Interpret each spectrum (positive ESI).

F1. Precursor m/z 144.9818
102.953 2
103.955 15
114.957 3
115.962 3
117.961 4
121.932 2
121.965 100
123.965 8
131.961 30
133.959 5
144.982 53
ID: Reads as inorganic or metal-containing ion. Confidence 0.80. RT 818 s.

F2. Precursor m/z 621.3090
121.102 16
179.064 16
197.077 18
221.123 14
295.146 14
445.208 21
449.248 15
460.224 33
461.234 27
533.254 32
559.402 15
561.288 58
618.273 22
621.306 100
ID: Tentative composition C37H41N4O5+. This scan alone may not settle the call. Confidence 0.68. RT 819 s.
Fragment ions: 621.306 precursor; 533.254 C33H33N4O3+ (loss of C4H8O2); 461.234 C30H29N4O+; 449.248 C32H33O2+; 445.208 C27H29N2O4+; 295.146 C23H19+; 221.123 C7H17N4O4+; 197.077 C8H11N3O3+•; 179.064 C5H11N2O5+

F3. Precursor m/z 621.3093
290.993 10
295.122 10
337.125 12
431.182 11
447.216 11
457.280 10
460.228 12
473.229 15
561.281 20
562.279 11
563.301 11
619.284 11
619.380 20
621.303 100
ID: Tentative composition C37H41N4O5+. This scan alone may not settle the call. Confidence 0.67. RT 820 s.
Fragment ions: 621.303 precursor; 563.301 C35H39N4O3+ (loss of C2H2O2); 562.279 C36H38N2O4+•; 561.281 C35H37N4O3+ (loss of C2H4O2); 460.228 C32H30NO2+; 295.122 C21H15N2+

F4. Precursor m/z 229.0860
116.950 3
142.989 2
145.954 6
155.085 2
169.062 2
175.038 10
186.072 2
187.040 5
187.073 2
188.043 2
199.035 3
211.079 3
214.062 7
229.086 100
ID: Likely formula C14H12O3 ([M+H]+, ion C14H13O3+). RT 822 s.

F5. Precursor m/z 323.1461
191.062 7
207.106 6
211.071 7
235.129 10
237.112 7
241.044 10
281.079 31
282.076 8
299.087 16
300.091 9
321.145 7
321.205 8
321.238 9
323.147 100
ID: Tentative composition C15H24NaO6+. This spectrum alone may not be enough to confirm it. RT 823 s.

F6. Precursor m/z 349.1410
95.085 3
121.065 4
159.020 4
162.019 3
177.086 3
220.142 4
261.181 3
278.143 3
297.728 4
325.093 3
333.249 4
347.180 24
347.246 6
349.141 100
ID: Tentative composition C20H22NaO4+. Another ion of the same compound would help confirm this. RT 825 s.

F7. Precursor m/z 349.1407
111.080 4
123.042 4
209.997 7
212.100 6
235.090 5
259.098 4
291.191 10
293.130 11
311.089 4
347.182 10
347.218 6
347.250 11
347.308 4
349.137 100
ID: Composition C20H22NaO4+; not identified further. Another ion of the same compound would help confirm this. RT 827 s.

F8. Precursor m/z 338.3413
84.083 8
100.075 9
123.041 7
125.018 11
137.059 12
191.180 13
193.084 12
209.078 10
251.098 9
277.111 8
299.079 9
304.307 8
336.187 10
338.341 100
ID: Tentative composition C22H44NO+. This scan alone may not settle the call. RT 828 s.

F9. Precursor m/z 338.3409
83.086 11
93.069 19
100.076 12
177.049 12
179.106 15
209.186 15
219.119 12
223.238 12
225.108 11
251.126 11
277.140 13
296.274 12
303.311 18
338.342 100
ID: Tentative composition C22H44NO+. RT 830 s.

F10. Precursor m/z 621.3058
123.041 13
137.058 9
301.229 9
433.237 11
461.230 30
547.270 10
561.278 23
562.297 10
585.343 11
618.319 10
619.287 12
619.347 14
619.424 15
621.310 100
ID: Formula: undetermined. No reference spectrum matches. RT 833 s.

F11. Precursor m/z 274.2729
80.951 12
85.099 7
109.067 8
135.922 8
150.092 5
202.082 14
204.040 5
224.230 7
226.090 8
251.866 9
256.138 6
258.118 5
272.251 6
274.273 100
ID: Composition C16H36NO2+; not identified further. This scan alone may not settle the call. RT 836 s.

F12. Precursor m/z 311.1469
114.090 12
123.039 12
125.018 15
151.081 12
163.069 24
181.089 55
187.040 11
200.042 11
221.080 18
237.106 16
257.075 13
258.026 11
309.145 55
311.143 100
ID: Tentative composition C14H24NaO6+. This scan alone may not settle the call. Much of the strong signal is not assigned to this ion. RT 838 s.

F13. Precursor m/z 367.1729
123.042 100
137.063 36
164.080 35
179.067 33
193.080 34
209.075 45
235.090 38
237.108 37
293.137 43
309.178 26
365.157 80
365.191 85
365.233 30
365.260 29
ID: Formula: undetermined. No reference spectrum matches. RT 838 s.

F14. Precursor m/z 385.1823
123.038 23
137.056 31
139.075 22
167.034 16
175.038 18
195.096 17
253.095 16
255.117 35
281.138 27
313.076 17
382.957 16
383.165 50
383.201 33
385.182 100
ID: Tentative composition C19H29O8+. This scan alone may not settle the call. Much of the strong signal is not assigned to this ion. RT 839 s.

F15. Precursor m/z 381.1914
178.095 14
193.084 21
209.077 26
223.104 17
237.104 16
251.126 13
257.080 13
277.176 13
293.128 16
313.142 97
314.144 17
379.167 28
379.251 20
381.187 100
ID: Tentative composition C20H29O7+. This scan alone may not settle the call. RT 841 s.

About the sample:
Source: Citrus sinensis
MS platform: maXis 4G
Preparation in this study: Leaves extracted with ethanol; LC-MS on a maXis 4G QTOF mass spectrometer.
Material: leaf
Method: maXis 4G LC-MS
Extract: ethanol
Dataset: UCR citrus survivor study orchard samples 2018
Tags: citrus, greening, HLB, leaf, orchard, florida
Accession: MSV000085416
